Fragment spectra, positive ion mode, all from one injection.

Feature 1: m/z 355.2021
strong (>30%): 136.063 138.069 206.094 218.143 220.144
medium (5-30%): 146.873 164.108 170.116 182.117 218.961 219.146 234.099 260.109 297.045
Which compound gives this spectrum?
Best ion formula, uncertain: C21H27N2O3+. This scan alone may not settle the call. Estimated probability 0.89. RT 214 s.
Annotated peaks: 260.109 C18H14NO+ (loss of C3H13NO2) | 182.117 C10H16NO2+ (loss of C11H11NO) | 164.108 C10H14NO+ (loss of C11H13NO2)

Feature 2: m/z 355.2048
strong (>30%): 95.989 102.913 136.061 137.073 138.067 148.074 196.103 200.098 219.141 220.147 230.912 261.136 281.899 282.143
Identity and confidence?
Best ion formula, uncertain: C21H27N2O3+. This scan alone may not settle the call. Some main peaks are unassigned, so the spectrum may be mixed. RT 216 s.

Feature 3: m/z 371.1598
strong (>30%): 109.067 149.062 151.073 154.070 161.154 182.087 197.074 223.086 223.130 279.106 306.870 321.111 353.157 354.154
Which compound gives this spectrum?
Best ion formula, uncertain: C20H23N2O5+. This scan alone may not settle the call. RT 223 s.

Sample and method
MS platform: maXis
Study design: Spectral library of NIH Natural Product Library compounds, each acquired as a single pure compound at 10 µM in methanol by LC-MS/MS. There is no biological comparison; the runs serve as reference spectra.
Material: natural product library compound MLS001159063
Run type: standard
Method: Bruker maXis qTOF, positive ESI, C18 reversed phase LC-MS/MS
Dataset: NIH Natural Products Library
